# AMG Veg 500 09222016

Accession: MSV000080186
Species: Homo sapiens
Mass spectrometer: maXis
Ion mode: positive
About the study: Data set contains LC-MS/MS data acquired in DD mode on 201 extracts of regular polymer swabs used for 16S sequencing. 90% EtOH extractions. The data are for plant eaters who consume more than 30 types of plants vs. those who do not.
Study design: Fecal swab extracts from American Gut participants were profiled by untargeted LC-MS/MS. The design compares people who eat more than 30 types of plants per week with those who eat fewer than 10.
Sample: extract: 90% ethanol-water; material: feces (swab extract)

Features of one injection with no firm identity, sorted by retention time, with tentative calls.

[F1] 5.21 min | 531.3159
79.053,0.17 [C6H7+] 81.070,0.17 [C6H9+] 89.058,0.53 93.069,0.15 [C7H9+] 95.084,0.29 [C7H11+] 109.100,0.24 [C8H13+] 119.085,0.18 [C9H11+] 121.099,0.28 133.086,0.44 [C6H13O3+] 135.117,0.38 [C10H15+] 147.116,0.19 [C11H15+] 149.131,0.33 [C11H17+] 161.132,0.35 [C12H17+] 175.148,0.22 [C13H19+] 177.112,0.15 [C8H17O4+] 189.165,0.15 231.210,1.00 [C17H27+] 232.216,0.21 291.230,0.46 [C19H31O2+] 351.252,0.39 [C21H35O4+] 411.270,0.14 531.314,0.45 [C27H47O10+ precursor]
Result: Ion C27H47O10+, likely [M+H]+ of C27H46O10; structure open. A better scan would help confirm this. Estimated probability 0.80.

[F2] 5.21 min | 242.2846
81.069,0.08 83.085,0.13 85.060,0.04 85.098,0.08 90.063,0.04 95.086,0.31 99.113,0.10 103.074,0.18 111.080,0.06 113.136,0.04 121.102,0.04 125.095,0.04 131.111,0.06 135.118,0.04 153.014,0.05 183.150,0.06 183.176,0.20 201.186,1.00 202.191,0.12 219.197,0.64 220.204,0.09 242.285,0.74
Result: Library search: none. Formula: undetermined.

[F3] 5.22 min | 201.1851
75.043,0.04 [C3H7O2+] 81.071,0.06 83.048,0.05 [C5H7O+] 83.086,0.10 [C6H11+] 89.059,0.35 95.084,0.06 97.063,0.09 97.100,0.04 [C7H13+] 101.059,0.03 [C5H9O2+] 103.074,0.33 [C5H11O2+ (loss of C7H14)] 104.079,0.03 111.077,0.07 117.089,0.08 121.083,0.04 131.104,0.08 145.118,0.04 149.120,0.07 155.142,0.03 [C10H19O+ (loss of C2H6O)] 163.146,0.05 164.153,0.03 174.185,0.04 201.185,1.00 [C12H25O2+ precursor]
Result: Ion C12H25O2+, likely [M+H]+ of C12H24O2; structure open. Likely class: Fatty Acyls. A better scan would help confirm this. Estimated probability 0.92.
Candidates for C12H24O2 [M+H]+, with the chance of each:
Dodecanoic acid, CCCCCCCCCCCC(=O)O: 30%
not listed: 70%

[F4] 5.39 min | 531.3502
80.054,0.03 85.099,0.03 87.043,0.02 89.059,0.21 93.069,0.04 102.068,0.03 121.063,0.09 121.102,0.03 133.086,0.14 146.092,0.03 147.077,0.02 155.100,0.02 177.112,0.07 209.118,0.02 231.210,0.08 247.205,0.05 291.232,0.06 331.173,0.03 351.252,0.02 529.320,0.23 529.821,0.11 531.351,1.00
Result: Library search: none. Formula: undetermined. Fragments with one fitting formula: 146.092 C5H12N3O2+.

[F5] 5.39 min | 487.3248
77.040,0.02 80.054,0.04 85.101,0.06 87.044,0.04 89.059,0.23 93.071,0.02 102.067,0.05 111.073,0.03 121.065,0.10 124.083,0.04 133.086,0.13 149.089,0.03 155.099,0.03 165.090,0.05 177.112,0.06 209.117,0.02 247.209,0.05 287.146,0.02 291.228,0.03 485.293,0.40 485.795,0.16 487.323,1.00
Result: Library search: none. Formula: undetermined. Fragments with one fitting formula: 133.086 C6H13O3+, 89.059 C4H9O2+, 87.044 C4H7O2+, 85.101 C6H13+. Possible markers: 133.086 (polyethylene glycol unit), 89.059 (polyethylene glycol unit).

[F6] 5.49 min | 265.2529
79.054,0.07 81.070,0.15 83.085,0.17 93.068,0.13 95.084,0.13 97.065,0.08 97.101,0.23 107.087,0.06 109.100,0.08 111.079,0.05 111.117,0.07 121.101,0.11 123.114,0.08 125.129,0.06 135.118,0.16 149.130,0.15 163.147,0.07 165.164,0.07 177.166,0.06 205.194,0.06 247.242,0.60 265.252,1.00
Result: Composition C18H33O+; not identified further.

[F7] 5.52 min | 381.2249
81.070,0.01 [C6H9+] 93.071,0.01 95.086,0.11 [C7H11+] 97.100,0.02 99.077,0.01 109.103,0.04 151.098,0.01 179.180,0.09 205.202,0.03 209.094,0.02 213.165,0.02 229.018,0.01 238.170,0.02 [C18H22+•] 245.232,0.03 293.144,0.01 319.184,0.02 320.230,0.02 321.206,0.15 [C19H29O4+ (loss of H5NaO2)] 322.212,0.06 342.126,0.01 379.242,0.04 381.224,1.00 [C19H34NaO6+ precursor]
Result: Ion formula probably C19H34NaO6+. Estimated probability 0.81.

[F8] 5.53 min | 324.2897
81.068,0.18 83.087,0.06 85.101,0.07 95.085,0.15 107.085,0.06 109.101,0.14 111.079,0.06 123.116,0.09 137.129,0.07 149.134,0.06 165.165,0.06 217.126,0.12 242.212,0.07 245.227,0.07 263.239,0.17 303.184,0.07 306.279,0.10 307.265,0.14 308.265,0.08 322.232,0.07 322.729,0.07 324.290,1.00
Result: Ion C20H38NO2+, likely [M+H]+ of C20H37NO2; structure open.

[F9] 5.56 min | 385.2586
79.054,0.20 [C6H7+] 81.069,0.12 [C6H9+] 83.084,0.18 [C6H11+] 93.070,0.20 [C7H9+] 95.085,0.21 [C7H11+] 105.066,0.06 107.086,0.16 [C8H11+] 109.101,0.19 [C8H13+] 121.100,0.36 [C9H13+] 123.115,0.09 135.117,0.22 [C10H15+] 136.114,0.06 137.129,0.05 149.132,0.22 [C11H17+] 150.135,0.05 163.147,0.05 [C12H19+] 177.157,0.07 205.194,1.00 [C15H25+] 206.200,0.22 207.207,0.06 263.236,0.07 [C18H31O+] 385.259,0.09 [C21H37O6+ precursor]
Result: Ion C21H37O6+, likely [M+H]+ of C21H36O6; structure open. Estimated probability 0.84.

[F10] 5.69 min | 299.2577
81.069,0.25 [C6H9+] 83.084,0.27 [C6H11+] 95.086,0.17 [C7H11+] 97.100,0.26 [C7H13+] 107.084,0.12 109.101,0.18 [C8H13+] 111.115,0.16 123.117,0.25 [C9H15+] 125.129,0.13 133.101,0.10 [C10H13+] 141.128,1.00 [C9H17O+] 161.131,0.10 [C12H17+] 179.143,0.08 240.233,0.21 245.226,0.27 [C18H29+ (loss of 3 H2O)] 246.232,0.09 253.252,0.56 [C17H33O+ (loss of CH2O2)] 254.259,0.14 263.236,0.26 [C18H31O+ (loss of 2 H2O)] 281.246,0.26 [C18H33O2+ (loss of H2O)] 297.242,0.32 299.256,0.71 [C18H35O3+ precursor]
Result: Ion C18H35O3+, likely [M+H]+ of C18H34O3; structure open. Estimated probability 0.86.
Candidates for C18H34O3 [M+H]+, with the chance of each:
10-Oxooctadecanoic acid, CCCCCCCCC(=O)CCCCCCCCC(=O)O: 26%
FA 18:1+1O, CCCCCCCCC1OC1CCCCCCCC(=O)O: 5%
not listed: 69%

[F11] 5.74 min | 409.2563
81.069,0.02 [C6H9+] 89.060,0.01 95.051,0.02 95.085,0.02 [C7H11+] 107.085,0.01 [C8H11+] 141.069,0.01 [C11H9+] 153.013,0.01 175.063,0.01 195.097,0.01 195.119,0.01 199.047,0.02 236.174,0.01 263.112,0.01 286.322,0.01 295.148,0.02 349.235,0.19 [C21H33O4+ (loss of H5NaO2)] 350.241,0.06 350.294,0.01 391.260,0.01 407.248,0.03 407.280,0.05 409.256,1.00 [C21H38NaO6+ precursor]
Result: Ion formula probably C21H38NaO6+. Estimated probability 0.59.

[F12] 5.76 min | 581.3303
89.058,0.03 95.086,0.03 [C7H11+] 109.101,0.03 133.085,0.04 [C6H13O3+] 147.117,0.03 227.200,0.75 [C14H27O2+] 228.204,0.12 253.214,0.03 259.240,0.03 401.267,0.10 [C20H42NaO4S+] 461.288,0.07 [C22H46NaO6S+] 521.309,0.07 [C24H50NaO8S+ (loss of C2H4O2)] 522.313,0.04 579.350,0.16 581.330,1.00 [C26H54NaO10S+ precursor]
Result: Ion formula probably C26H54NaO10S+. The call may need more than this one scan. Estimated probability 0.57.
Candidates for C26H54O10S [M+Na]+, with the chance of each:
CCCCCCCCCCCCCCOCCOCCOCCOCCOCCOCCOS(=O)(=O)O: 35%
not listed: 65%

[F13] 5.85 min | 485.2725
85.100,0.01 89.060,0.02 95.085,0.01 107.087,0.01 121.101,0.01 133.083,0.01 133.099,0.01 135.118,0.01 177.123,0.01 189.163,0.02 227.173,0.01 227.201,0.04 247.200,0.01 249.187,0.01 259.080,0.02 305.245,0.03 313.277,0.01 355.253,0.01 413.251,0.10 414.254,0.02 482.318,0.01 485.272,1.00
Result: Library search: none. Formula: undetermined. Fragments with one fitting formula: 121.101 C9H13+, 95.085 C7H11+.

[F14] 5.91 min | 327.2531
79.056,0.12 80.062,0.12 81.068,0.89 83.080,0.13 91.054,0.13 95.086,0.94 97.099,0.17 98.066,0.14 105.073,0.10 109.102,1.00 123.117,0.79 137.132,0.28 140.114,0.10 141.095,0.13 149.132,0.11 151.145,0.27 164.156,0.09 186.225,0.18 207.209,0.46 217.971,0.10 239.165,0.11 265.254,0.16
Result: Ion formula probably C19H35O4+.

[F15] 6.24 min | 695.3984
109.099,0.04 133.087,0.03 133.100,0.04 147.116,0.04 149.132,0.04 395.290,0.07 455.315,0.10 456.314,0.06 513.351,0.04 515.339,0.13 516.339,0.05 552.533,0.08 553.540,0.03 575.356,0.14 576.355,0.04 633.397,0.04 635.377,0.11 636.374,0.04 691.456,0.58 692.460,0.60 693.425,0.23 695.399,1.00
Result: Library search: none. Formula: undetermined. Fragments with one fitting formula: 149.132 C11H17+, 147.116 C11H15+, 133.100 C10H13+.

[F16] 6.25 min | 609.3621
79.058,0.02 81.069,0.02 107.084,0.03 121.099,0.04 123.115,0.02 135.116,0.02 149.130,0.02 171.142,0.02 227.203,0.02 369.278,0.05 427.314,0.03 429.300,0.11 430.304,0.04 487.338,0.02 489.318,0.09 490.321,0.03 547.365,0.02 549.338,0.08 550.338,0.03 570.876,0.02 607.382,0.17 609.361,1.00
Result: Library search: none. Formula: undetermined. Neutral losses: C2H4O2 to 549.338. Fragments with one fitting formula: 135.116 C10H15+, 81.069 C6H9+.

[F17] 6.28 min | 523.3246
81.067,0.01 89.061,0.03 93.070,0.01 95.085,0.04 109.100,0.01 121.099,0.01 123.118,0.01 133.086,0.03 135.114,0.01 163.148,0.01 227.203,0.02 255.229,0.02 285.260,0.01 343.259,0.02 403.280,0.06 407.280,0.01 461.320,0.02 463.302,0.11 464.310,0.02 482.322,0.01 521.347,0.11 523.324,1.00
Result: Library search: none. Formula: undetermined. Neutral losses: C2H4O2 to 463.302, C6H12O6 to 343.259. Fragments with one fitting formula: 163.148 C12H19+, 95.085 C7H11+, 93.070 C7H9+.

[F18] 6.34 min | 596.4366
171.138,1.00 [C10H19O2+] 172.141,0.08 255.231,0.05 [C16H31O2+] 269.246,0.05 [C17H33O2+] 596.437,0.17 [C30H62NO10+ precursor]
Result: [M+NH4]+ of C30H58O10; best candidate, uncertain: CCCCCCCC(=O)OCCOCCOCCOCCOCCOCCOCCOC(=O)CCCCCCC. Estimated probability 0.50.
Candidates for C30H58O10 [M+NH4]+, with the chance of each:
CCCCCCCC(=O)OCCOCCOCCOCCOCCOCCOCCOC(=O)CCCCCCC: 50%
CCCCCCCCCC(=O)OCCOCCOCCOCCOCCOCCOCCOC(=O)CCCCC: 22%
CCCCCCCC(=O)OCCOCCOCCOCCOCCOCCOCCOC(=O)C(CC)CCCC: 4%
not listed: 24%

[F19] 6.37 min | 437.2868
98.984,0.74 100.988,0.02 109.100,0.03 133.087,0.03 227.198,0.03 236.127,0.02 255.237,0.02 301.295,0.02 377.265,0.24 [C21H38NaO4+ (loss of C2H4O2)] 405.866,0.02 435.259,0.02 435.308,0.04 437.287,1.00 [C23H42NaO6+ precursor]
Result: Ion formula probably C23H42NaO6+. A better scan would help confirm this. Estimated probability 0.81.

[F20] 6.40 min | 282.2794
81.069,0.04 [C6H9+] 83.085,0.13 [C6H11+] 95.085,0.04 [C7H11+] 97.065,0.10 [C6H9O+] 97.101,0.12 [C7H13+] 100.074,0.10 109.100,0.04 [C8H13+] 111.117,0.09 [C8H15+] 114.088,0.06 121.099,0.06 125.095,0.08 [C8H13O+] 128.108,0.06 135.119,0.04 142.123,0.06 [C8H16NO+] 149.132,0.07 [C11H17+] 163.147,0.04 170.152,0.07 [C10H20NO+] 212.202,0.04 247.241,0.14 [C18H31+ (loss of H2O + NH3)] 265.251,0.16 [C18H33O+ (loss of NH3)] 266.253,0.04 282.279,1.00 [C18H36NO+ precursor]
Result: A weak lead: FA 18:1 amide, C18H35NO, [M+H]+. Estimated probability 0.50.

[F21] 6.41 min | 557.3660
81.070,0.01 [C6H9+] 85.101,0.01 [C6H13+] 89.060,0.01 [C4H9O2+] 109.101,0.01 [C8H13+] 133.085,0.01 [C6H13O3+] 135.118,0.01 147.065,0.01 [C6H11O4+] 163.146,0.01 171.137,0.01 [C10H19O2+] 173.144,0.01 189.162,0.01 227.201,0.01 255.231,0.06 [C16H31O2+] 259.242,0.02 283.265,0.01 501.374,0.01 [C26H54NaO7+ (loss of C2O2)] 538.413,0.01 554.340,0.01 554.434,0.01 555.344,0.01 557.366,1.00 [C28H54NaO9+ precursor]
Result: [M+Na]+ of C28H54O9; a weak lead is CCCCCCCCCCCCCCCC(=O)OCCOCCOCCOCCOCCOCC(=O)O or something close to it. A better scan would help confirm this. Estimated probability 0.60.
Candidates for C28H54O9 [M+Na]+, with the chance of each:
CCCCCCCCCCCCCCCC(=O)OCCOCCOCCOCCOCCOCC(=O)O: 60%
not listed: 40%

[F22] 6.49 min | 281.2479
81.071,0.28 83.085,0.76 [C6H11+] 93.068,0.35 95.084,0.35 97.100,1.00 [C7H13+] 105.071,0.23 109.101,0.40 [C8H13+] 111.117,0.36 [C8H15+] 121.101,0.43 [C9H13+] 133.099,0.32 135.120,0.18 147.117,0.33 [C11H15+] 151.112,0.22 163.147,0.27 [C12H19+] 165.127,0.32 [C11H17O+] 179.143,0.19 [C12H19O+] 185.148,0.20 189.166,0.35 193.158,0.28 [C13H21O+ (loss of C5H12O)] 221.187,0.23 245.226,0.46 [C18H29+ (loss of 2 H2O)] 263.241,0.46
Result: A weak lead: FA 18:2, C18H32O2, [M+H]+. Estimated probability 0.52.
